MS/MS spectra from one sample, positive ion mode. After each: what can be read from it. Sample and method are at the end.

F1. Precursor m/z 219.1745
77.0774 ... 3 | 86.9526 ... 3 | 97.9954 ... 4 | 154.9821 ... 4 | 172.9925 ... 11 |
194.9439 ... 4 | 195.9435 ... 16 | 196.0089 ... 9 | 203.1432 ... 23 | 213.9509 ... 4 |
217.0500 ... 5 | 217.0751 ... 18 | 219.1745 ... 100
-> Tentative composition C15H23O+. tR 192 s.

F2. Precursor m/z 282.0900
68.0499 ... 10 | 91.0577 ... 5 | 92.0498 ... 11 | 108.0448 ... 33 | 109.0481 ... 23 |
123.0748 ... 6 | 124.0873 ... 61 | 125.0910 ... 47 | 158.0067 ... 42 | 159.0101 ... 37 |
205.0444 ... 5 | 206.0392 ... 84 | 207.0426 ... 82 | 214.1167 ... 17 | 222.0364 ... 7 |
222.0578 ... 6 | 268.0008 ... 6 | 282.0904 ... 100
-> No confident formula. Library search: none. tR 195 s.

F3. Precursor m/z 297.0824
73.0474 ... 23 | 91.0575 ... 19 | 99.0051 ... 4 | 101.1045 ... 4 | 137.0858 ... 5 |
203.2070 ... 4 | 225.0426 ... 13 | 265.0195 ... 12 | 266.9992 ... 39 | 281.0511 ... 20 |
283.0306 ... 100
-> Probably not a sample metabolite as such: iron adduct ion, FeC10H25O4S+. tR 197 s.

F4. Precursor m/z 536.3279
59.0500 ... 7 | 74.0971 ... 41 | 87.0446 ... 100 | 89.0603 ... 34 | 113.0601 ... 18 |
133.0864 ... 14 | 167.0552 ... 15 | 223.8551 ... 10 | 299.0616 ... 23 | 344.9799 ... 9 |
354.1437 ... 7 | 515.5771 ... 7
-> No confident formula. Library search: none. tR 199 s.

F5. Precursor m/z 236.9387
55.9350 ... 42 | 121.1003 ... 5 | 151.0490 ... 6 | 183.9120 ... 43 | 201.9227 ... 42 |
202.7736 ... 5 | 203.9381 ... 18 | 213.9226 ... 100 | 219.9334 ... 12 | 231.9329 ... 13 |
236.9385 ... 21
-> Reads as inorganic or metal-containing ion. tR 200 s.

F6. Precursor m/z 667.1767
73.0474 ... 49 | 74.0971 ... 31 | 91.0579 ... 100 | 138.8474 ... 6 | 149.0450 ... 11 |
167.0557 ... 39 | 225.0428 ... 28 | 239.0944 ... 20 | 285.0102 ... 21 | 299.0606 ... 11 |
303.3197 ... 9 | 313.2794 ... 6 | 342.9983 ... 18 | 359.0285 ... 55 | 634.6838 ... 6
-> Reads as siloxane background ion. tR 203 s.

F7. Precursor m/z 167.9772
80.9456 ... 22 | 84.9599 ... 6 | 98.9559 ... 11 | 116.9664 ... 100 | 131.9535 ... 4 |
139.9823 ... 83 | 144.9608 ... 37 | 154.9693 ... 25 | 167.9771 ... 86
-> Reads as inorganic or metal-containing ion. tR 203 s.

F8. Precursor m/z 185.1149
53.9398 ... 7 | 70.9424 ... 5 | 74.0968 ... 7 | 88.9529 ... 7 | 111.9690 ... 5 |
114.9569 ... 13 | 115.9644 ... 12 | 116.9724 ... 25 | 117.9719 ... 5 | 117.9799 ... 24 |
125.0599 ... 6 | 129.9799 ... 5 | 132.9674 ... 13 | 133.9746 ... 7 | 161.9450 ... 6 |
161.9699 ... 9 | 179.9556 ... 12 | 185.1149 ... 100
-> Reads as inorganic or metal-containing ion. tR 206 s.

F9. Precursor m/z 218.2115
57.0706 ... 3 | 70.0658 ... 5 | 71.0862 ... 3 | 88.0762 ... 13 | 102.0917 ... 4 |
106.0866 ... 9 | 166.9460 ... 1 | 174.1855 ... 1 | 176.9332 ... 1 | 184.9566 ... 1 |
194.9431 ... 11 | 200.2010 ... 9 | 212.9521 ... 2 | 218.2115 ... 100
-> C12H28NO2+; most likely C12H27NO2 as [M+H]+. No structure assigned. tR 207 s.
Possible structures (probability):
  2-[2-hydroxyethyl(octyl)amino]ethanol, CCCCCCCCN(CCO)CCO as [M+H]+ (0.30)
  Dodecanoic acid, CCCCCCCCCCCC(=O)O as [M+NH4]+ (0.07)
  something else (0.63)
Fragment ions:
  m/z 218.2115 C12H28NO2+ (precursor)
  m/z 200.2010 C12H26NO+ loss of H2O
  m/z 174.1855 C10H24NO+ loss of C2H4O
  m/z 106.0866 C4H12NO2+ loss of C8H16
  m/z 102.0917 C5H12NO+ loss of C7H16O
  m/z 88.0762 C4H10NO+ loss of C8H18O
  m/z 71.0862 C5H11+ loss of C7H17NO2
  m/z 70.0658 C4H8N+ loss of C8H20O2
  m/z 57.0706 C4H9+ loss of C8H19NO2

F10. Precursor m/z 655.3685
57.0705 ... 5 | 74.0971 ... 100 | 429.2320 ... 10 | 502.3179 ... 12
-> No confident formula. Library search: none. tR 208 s.

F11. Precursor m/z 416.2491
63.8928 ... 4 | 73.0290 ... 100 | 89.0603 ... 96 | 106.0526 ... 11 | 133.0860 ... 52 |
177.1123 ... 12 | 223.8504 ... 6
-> C17H38NO10+; most likely C17H34O10 as [M+NH4]+. No structure assigned. tR 208 s.
Possible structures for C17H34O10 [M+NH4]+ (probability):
  O=COCCOCCOCCOCCOCCOCCOCCOCCO (in silico) (0.21)
  something else (0.79)
Fragment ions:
  m/z 177.1123 C8H17O4+
  m/z 133.0860 C6H13O3+
  m/z 89.0603 C4H9O2+
  m/z 73.0290 C3H5O2+

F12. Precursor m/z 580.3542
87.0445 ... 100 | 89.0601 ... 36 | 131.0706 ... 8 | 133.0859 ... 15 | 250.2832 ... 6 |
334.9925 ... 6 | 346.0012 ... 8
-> Tentative composition C24H54NO14+. tR 209 s.
Possible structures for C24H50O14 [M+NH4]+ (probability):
  OCCOCCOCCOCCOCCOCCOCCOCCOCCOCCOCCOCCOO (0.20)
  OCCOCCOCCOCCOCCOCCOOCCOCCOCCOCCOCCOCCO (0.04)
  something else (0.76)
Fragment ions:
  m/z 133.0859 C6H13O3+
  m/z 131.0706 C6H11O3+
  m/z 89.0601 C4H9O2+
  m/z 87.0445 C4H7O2+

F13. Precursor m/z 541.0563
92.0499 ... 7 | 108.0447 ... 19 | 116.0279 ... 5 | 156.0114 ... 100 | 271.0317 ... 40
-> No confident formula. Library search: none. tR 210 s.

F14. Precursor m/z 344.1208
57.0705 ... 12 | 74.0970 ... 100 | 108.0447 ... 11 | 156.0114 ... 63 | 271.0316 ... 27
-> No confident formula. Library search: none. tR 210 s.

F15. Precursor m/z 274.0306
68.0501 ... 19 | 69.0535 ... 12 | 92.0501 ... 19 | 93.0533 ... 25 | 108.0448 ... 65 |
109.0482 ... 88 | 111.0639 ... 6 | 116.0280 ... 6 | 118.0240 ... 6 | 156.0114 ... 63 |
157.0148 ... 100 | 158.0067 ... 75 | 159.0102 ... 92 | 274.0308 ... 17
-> No confident formula. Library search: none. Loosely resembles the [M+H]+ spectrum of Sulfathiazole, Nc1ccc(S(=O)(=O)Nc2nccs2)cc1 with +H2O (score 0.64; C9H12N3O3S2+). tR 210 s.

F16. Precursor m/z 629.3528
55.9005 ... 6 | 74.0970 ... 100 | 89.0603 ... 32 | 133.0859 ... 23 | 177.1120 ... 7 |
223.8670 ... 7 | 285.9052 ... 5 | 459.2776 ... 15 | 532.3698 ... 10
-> No confident formula. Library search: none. tR 214 s.

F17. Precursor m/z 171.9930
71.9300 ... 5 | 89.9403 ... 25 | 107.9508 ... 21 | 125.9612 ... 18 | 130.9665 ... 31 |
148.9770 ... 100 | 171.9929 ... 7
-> Reads as inorganic or metal-containing ion. tR 225 s.

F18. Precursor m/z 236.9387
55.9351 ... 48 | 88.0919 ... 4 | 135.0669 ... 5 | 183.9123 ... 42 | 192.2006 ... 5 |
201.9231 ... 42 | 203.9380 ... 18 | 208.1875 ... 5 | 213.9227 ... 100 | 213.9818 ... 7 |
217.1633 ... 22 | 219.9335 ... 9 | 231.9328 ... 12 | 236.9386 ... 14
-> Reads as inorganic or metal-containing ion. tR 229 s.

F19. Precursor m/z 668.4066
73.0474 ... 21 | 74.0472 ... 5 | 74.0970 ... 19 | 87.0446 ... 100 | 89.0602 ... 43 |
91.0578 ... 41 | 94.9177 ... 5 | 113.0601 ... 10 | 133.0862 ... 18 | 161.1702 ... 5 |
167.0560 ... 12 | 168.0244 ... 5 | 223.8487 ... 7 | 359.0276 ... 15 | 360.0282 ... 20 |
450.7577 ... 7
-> No confident formula. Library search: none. tR 229 s.

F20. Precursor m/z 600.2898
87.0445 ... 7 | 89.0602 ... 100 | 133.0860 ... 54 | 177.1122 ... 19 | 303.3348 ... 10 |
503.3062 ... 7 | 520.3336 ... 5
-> [M+NH4]+ of C22H46O15S; best candidate, uncertain: O=S(=O)(O)OCCOCCOCCOCCOCCOCCOCCOCCOCCOCCOCCO. tR 231 s.
Possible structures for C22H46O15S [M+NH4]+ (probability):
  O=S(=O)(O)OCCOCCOCCOCCOCCOCCOCCOCCOCCOCCOCCO (0.66)
  something else (0.34)
Fragment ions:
  m/z 503.3062 C22H47O12+ loss of H3NO3S
  m/z 177.1122 C8H17O4+
  m/z 133.0860 C6H13O3+
  m/z 89.0602 C4H9O2+
  m/z 87.0445 C4H7O2+

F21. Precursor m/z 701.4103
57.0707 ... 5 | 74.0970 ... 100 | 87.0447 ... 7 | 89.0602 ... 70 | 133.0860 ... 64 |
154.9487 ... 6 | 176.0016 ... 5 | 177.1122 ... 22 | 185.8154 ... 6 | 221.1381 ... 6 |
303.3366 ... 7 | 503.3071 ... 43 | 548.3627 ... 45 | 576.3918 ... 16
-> No confident formula. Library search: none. tR 231 s.

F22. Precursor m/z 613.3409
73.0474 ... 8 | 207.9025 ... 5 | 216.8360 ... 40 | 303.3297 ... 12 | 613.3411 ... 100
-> The ion is C26H54NaO14+. This ion alone may not settle the call. tR 235 s.

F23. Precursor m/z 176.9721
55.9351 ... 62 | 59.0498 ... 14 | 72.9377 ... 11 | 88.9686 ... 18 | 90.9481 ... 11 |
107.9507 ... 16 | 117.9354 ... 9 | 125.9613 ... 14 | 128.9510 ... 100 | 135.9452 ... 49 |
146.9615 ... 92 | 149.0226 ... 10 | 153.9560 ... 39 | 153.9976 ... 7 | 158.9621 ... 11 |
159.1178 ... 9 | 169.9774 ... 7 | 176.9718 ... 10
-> Reads as inorganic or metal-containing ion. tR 236 s.

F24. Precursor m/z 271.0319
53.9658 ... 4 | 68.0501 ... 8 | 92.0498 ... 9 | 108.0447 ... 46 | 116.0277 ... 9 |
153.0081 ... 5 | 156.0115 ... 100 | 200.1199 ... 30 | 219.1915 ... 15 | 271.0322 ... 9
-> [M+H]+ of C9H10N4O2S2, probably sulfamethizole, Cc1nnc(NS(=O)(=O)c2ccc(N)cc2)s1. tR 236 s.
Possible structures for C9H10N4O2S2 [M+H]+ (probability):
  sulfamethizole, Cc1nnc(NS(=O)(=O)c2ccc(N)cc2)s1 (0.90)
  something else (0.10)
Fragment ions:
  m/z 271.0322 C9H11N4O2S2+ (precursor)
  m/z 156.0115 C6H6NO2S+ (piece *S(=O)(=O)c1ccc(N)cc1)
  m/z 116.0277 C3H6N3S+ loss of C6H5NO2S
  m/z 108.0447 C6H6NO+ loss of C3H5N3OS2
  m/z 92.0498 C6H6N+ (piece *c1ccc(N)cc1)
  m/z 68.0501 C4H6N+

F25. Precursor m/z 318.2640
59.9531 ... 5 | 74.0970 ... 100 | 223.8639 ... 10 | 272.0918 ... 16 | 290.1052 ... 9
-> Tentative composition C17H36NO4+. tR 236 s.
Fragment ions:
  m/z 74.0970 C4H12N+

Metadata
Instrument: Q Exactive HF
Preparation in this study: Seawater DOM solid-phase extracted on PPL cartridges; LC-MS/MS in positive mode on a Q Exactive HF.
Method: LC-MS/MS positive mode, Q Exactive HF
Run type: pooled QC
Study: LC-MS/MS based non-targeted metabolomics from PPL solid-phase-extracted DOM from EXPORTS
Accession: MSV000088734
